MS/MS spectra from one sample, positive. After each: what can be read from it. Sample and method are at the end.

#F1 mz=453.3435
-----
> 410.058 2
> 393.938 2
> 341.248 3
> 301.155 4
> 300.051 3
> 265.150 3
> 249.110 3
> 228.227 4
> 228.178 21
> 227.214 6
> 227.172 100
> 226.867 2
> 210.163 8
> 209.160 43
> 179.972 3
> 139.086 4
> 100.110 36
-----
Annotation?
Tentative composition C24H45N4O4+. A better scan would help confirm this. Much of the strong signal is not assigned to this ion. RT 1.3 min.

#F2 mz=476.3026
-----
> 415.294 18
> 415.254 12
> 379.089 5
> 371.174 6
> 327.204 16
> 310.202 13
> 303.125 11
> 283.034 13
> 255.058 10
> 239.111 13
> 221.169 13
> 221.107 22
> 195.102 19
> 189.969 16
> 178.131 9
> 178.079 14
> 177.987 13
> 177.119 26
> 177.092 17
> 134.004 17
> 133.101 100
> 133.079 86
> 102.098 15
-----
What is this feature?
Tentative composition C20H46NO11+. A better scan would help confirm this. Much of the strong signal is not assigned to this ion. RT 3.0 min.

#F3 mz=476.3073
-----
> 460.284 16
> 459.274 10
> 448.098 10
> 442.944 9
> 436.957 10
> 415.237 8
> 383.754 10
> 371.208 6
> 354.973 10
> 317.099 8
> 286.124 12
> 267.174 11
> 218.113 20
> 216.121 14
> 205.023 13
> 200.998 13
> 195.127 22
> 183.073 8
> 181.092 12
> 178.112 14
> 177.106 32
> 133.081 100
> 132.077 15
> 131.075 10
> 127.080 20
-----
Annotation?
Tentative composition C20H46NO11+. A better scan would help confirm this. Much of the strong signal is not assigned to this ion. RT 3.0 min.

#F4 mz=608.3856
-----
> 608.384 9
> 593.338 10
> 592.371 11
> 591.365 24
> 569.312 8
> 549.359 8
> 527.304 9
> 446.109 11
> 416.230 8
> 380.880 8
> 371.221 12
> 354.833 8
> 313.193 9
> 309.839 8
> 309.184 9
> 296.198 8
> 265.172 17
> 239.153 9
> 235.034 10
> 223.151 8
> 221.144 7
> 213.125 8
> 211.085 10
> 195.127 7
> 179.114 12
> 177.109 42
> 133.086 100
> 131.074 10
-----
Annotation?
[M+NH4]+ of C26H54O14: HO-PEG13-OH, OCCOCCOCCOCCOCCOCCOCCOCCOCCOCCOCCOCCOCCO. RT 3.2 min.

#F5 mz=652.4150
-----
> 636.368 8
> 635.372 34
> 635.322 21
> 547.341 4
> 502.217 5
> 459.262 4
> 441.281 6
> 426.818 5
> 398.068 5
> 353.092 5 <C9H21O14+>
> 334.143 5
> 328.211 8 <C17H30NO5+>
> 293.016 5
> 263.925 8
> 239.151 5
> 222.110 5
> 221.131 9 <C17H17+>
> 195.114 6
> 179.123 4
> 179.088 4
> 178.118 8
> 177.139 13
> 177.113 50 <C8H17O4+ (piece *CCOCCOCCOCCO)>
> 177.071 5 <C14H9+>
> 175.097 6 <C8H15O4+>
> 134.078 5
> 133.085 100 <C6H13O3+ (piece *CCOCCOCCO)>
> 131.073 5
-----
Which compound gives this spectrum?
[M+NH4]+ of C28H58O15, probably HO-PEG14-OH, OCCOCCOCCOCCOCCOCCOCCOCCOCCOCCOCCOCCOCCOCCO. RT 3.3 min.
Chance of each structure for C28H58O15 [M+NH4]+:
HO-PEG14-OH, OCCOCCOCCOCCOCCOCCOCCOCCOCCOCCOCCOCCOCCOCCO (83%)
none of these (17%)

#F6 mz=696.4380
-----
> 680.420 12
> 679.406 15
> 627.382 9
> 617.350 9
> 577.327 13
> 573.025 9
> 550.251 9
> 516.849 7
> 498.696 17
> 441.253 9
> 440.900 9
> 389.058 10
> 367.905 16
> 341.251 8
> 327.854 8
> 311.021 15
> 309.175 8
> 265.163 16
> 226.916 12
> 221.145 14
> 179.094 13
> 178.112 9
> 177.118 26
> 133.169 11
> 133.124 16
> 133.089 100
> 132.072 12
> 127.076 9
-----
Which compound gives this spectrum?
Tentative composition C30H66NO16+. A better scan would help confirm this. RT 3.4 min.

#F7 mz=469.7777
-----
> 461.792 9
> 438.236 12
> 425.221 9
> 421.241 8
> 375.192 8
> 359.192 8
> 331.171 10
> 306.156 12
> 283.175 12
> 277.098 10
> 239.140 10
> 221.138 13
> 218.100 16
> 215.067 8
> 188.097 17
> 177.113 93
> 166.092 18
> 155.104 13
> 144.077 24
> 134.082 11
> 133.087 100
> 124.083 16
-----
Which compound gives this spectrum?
Small ions: 134.082 C5H12NO3+, 133.087 C6H13O3+. RT 3.6 min.

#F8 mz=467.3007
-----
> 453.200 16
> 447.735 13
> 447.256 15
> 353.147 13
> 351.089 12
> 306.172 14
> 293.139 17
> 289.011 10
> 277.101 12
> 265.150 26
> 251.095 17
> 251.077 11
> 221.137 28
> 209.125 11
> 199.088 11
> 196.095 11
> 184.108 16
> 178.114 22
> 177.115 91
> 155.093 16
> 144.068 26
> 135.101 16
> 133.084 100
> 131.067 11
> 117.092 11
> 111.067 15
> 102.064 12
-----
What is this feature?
Small ions: 135.101 C6H15O3+, 117.092 C6H13O2+. RT 3.6 min.

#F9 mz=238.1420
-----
> 238.138 5
> 236.216 4
> 195.151 3
> 179.124 31
> 178.123 100 <C11H16NO+ (loss of C2H4O2)>
> 167.982 3
> 166.093 5
> 163.096 3
> 162.098 3
> 161.090 5
> 155.043 2
> 150.186 3
> 150.119 5
> 149.079 6
> 148.074 8
> 145.929 4
> 137.115 7
> 136.105 12
> 136.081 3
> 135.104 5
> 135.018 3
> 121.089 3
> 110.060 4
> 109.098 3
> 109.065 25 <C7H9O+>
> 108.078 7
> 107.086 4 <C8H11+>
> 106.057 6
-----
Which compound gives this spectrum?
Likely formula C13H19NO3 ([M+H]+, ion C13H20NO3+). A better scan would help confirm this. RT 4.6 min.

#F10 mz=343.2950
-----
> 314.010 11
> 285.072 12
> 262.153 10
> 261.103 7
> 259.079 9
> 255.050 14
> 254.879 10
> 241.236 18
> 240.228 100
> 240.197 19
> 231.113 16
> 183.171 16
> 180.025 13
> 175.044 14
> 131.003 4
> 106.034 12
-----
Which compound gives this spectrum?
Tentative composition C19H39N2O3+. Much of the strong signal is not assigned to this ion. RT 4.9 min.

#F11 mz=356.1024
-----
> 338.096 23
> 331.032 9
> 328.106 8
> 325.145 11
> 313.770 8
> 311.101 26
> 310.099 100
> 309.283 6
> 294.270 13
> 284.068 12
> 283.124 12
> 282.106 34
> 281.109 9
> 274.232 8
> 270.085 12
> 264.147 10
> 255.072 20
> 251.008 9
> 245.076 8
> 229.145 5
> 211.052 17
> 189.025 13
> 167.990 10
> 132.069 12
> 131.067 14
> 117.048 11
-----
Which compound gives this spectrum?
Tentative composition C21H14N3O3+. RT 5.4 min.

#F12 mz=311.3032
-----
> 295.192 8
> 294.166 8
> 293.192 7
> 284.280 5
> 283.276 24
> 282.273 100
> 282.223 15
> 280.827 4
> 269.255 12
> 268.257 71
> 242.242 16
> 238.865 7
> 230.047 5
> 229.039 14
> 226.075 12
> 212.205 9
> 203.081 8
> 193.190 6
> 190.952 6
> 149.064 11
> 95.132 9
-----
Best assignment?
The ion is C19H39N2O+. A better scan would help confirm this. Much of the strong signal is not assigned to this ion. RT 5.7 min.

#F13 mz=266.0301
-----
> 266.029 5 <C12H12NO2S2+ (precursor)>
> 241.092 4
> 226.014 9
> 225.026 20
> 224.020 100 <C10H10NOS2+ (loss of C2H2O)>
> 206.006 4
> 192.049 3
> 191.130 3
> 182.008 16 <C8H8NS2+ (loss of C4H4O2)>
> 180.996 7
> 179.994 10 <C8H6NS2+ (loss of C4H6O2)>
> 173.029 5
> 169.985 5
> 168.980 3
> 167.992 54
> 167.026 5
> 166.984 44
> 165.977 5
> 164.108 4
> 162.035 4
> 152.015 5
> 149.041 3
> 148.021 21 <C8H6NS+>
> 137.025 4
> 136.021 4 <C7H6NS+>
> 123.013 3
> 109.075 3
> 109.000 3
-----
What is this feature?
Tentative composition C12H12NO2S2+. The call may need more than this one scan. RT 5.7 min.
Chance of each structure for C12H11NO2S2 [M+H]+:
3-(1,3-Benzothiazol-2-ylthio)pentane-2,4-dione, CC(=O)C(Sc1nc2ccccc2s1)C(C)=O (32%)
none of these (68%)

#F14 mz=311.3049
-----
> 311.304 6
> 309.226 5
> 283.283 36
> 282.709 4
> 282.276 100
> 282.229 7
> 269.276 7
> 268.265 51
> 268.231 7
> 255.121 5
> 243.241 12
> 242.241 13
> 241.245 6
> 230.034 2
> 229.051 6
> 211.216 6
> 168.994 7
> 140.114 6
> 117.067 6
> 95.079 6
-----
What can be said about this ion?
The ion is C19H39N2O+. A better scan would help confirm this. Much of the strong signal is not assigned to this ion. RT 5.7 min.

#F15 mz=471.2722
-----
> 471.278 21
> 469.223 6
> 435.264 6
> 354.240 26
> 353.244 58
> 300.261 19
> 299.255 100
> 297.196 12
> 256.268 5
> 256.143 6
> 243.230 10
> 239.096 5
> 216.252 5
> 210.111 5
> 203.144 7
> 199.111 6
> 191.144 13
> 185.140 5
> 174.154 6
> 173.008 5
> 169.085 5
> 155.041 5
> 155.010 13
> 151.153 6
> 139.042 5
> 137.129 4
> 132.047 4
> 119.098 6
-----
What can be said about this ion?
The ion is C21H44O9P+. RT 5.7 min.

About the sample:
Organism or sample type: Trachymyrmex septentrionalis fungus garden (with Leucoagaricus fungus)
Acquired on: maXis
Setting: North Carolina (colony collection site)
Latitude and longitude as deposited: 34.39 N, 79.00 W
Extract: dichloromethane-methanol 2:1
Material: fungus garden
Method: UPLC C18 reversed phase, maXis Q-TOF, ESI positive
Health: healthy
Project: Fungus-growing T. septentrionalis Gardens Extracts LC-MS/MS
Keywords: Trachymyrmex septentrionalis
